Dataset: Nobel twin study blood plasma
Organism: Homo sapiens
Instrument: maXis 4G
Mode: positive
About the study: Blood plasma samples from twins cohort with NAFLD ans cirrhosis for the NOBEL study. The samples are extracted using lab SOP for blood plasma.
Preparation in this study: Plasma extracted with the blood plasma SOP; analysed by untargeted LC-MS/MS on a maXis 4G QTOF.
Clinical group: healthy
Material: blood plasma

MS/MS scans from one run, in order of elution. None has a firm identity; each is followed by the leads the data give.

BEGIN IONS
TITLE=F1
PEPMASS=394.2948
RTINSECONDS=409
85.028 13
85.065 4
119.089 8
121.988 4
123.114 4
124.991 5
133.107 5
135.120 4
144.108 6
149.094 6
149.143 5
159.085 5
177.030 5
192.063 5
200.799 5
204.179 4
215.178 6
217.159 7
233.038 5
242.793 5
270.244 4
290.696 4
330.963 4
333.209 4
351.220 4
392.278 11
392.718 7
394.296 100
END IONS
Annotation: Ion formula probably C23H40NO4+.

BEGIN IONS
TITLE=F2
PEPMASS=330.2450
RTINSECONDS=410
81.067 11
83.085 11 C6H11+
93.071 6 C7H9+
95.087 14
97.102 7 C7H13+
105.071 6
119.086 13 C9H11+
127.074 9
133.099 10
135.116 10 C10H15+
137.133 6 C10H17+
147.116 7 C11H15+
149.132 9 C11H17+
151.152 7
153.126 8
165.127 6 C11H17O+
172.972 5
191.181 13
193.195 58 C14H25+
217.194 26 C16H25+
225.162 7
235.205 10 C16H27O+ (C2H9NOS lost)
253.215 7 C16H29O2+ (C2H7NS lost)
281.185 7
285.188 11 C16H29O2S+ (C2H7N lost)
311.226 7
313.220 100 C18H33O2S+ (NH3 lost)
314.221 17
END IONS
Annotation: Ion formula probably C18H36NO2S+. This scan alone may not settle the call.

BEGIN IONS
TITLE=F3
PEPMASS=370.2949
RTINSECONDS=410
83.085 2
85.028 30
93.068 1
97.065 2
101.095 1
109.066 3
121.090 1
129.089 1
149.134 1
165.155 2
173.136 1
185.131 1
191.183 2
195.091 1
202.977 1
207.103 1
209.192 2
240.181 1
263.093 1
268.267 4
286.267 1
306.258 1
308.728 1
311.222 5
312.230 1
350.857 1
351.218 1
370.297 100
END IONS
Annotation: Losses from the precursor: C3H9N to 311.222. Low-mass fragments fit 97.065 C6H9O+, 83.085 C6H11+.

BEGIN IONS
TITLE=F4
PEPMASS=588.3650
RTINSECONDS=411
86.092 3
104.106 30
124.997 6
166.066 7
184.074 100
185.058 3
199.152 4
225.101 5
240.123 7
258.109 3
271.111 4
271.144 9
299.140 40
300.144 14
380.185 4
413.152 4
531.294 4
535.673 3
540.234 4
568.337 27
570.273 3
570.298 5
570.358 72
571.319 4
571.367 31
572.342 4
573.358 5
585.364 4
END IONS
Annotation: The ion is C30H55NO8P+. This scan alone may not settle the call.

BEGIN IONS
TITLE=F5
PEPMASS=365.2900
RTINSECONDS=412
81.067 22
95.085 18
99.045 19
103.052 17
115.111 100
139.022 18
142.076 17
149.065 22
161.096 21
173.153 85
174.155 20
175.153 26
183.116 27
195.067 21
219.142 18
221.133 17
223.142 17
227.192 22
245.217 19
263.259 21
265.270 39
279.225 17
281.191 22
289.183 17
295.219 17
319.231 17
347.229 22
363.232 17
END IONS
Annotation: Ion formula probably C19H41O6+. This scan alone may not settle the call. Some main peaks are unassigned, so the spectrum may be mixed.

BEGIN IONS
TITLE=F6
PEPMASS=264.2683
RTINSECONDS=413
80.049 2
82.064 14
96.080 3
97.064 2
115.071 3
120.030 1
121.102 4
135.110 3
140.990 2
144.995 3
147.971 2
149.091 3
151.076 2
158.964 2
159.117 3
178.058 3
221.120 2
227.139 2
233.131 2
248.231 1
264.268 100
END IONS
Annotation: Ion formula probably C18H34N+. This scan alone may not settle the call.

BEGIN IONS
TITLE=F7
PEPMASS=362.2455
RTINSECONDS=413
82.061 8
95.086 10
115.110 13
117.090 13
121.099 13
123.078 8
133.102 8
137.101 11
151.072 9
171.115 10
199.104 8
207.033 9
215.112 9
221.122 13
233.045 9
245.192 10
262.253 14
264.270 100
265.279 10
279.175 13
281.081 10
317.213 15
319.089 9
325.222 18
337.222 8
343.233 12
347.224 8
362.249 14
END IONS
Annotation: The ion is C18H37NO4P+.

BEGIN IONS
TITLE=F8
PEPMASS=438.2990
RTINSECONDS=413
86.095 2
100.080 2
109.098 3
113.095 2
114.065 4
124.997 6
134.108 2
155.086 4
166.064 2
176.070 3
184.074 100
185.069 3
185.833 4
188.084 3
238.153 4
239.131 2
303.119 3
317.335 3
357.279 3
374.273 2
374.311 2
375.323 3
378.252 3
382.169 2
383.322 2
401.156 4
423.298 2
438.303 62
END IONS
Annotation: Candidate ion formulas, none certain: C21H45NO6P+ 0.08.

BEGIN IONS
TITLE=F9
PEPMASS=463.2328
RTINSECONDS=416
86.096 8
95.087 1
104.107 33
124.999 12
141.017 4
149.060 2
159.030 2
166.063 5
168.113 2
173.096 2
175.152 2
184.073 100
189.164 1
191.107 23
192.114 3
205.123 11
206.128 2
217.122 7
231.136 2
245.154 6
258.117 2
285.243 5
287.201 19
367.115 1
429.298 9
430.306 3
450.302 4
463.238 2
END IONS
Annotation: Losses from the precursor: C6H8O6 to 287.201. Low-mass fragments fit 104.107 C5H14NO+, 86.096 C5H12N+.

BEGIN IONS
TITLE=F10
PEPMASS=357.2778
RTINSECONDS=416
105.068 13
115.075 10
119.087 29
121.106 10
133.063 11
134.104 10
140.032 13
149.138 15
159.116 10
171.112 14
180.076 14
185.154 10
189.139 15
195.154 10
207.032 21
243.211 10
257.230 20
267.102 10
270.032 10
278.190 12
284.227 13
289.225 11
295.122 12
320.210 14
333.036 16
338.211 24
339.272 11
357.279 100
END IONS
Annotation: Ion formula probably C24H37O2+. This scan alone may not settle the call. Some main peaks are unassigned, so the spectrum may be mixed.

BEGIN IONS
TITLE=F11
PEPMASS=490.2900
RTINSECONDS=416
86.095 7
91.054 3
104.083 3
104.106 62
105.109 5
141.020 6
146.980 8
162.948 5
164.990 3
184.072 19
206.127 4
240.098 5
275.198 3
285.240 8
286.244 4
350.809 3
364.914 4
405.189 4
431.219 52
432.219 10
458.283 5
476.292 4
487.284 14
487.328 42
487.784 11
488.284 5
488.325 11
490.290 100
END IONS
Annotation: Ion formula probably C22H46NNaO7P+. This scan alone may not settle the call.

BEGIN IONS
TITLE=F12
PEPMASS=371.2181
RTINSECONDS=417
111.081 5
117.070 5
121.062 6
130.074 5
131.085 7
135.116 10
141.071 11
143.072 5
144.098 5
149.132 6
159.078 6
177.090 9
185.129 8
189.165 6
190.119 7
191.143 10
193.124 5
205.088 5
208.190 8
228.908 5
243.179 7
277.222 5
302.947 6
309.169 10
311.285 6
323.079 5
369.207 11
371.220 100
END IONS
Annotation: Ion formula probably C21H32NaO4+. This scan alone may not settle the call.

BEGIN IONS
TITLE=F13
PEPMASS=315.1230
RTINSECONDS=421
105.033 12 C7H5O+ benzoyl
106.035 1
149.060 100 C9H9O2+ (piece *CCOC(=O)c1ccccc1)
150.063 8
181.064 4
182.072 5
217.042 14
218.049 1
END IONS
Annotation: [M+H]+ of C18H18O5, probably Diethylene glycol dibenzoate, O=C(OCCOCCOC(=O)c1ccccc1)c1ccccc1.
Chance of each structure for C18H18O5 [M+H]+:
- Diethylene glycol dibenzoate, O=C(OCCOCCOC(=O)c1ccccc1)c1ccccc1 0.83
- other 0.17

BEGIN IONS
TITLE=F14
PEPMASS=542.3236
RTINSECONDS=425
86.078 1
86.096 6 C5H12N+
104.107 39 C5H14NO+
105.110 3
121.098 2
125.000 9 C2H6O4P+
145.099 1
146.981 2
166.063 3
184.074 100 C5H15NO4P+
185.076 8
186.078 1
258.110 2
335.256 2
364.319 3
481.232 13
482.235 4
524.318 5
525.313 1
540.307 24
542.324 91 precursor
END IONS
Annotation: Likely the lipid LPC 20:5 (C28H48NO7P, [M+H]+).

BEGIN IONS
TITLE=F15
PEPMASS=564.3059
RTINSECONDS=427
81.069 2
86.096 12 C5H12N+
93.071 2
104.107 70 C5H14NO+
105.110 7
106.115 2
107.082 2
125.000 3
136.927 2
146.980 17
161.132 3
162.948 3
165.001 2
184.071 11
341.177 5
342.178 4
359.259 7 C23H35O3+
387.353 2
461.209 2
477.170 5
505.232 50 C25H39NaO7P+ (C3H9N lost)
506.234 22
507.251 4
524.318 4
561.300 31
561.801 12
562.300 6
564.308 100 precursor
END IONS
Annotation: A weak lead: LPC 20:5, C28H48NO7P, [M+Na]+.
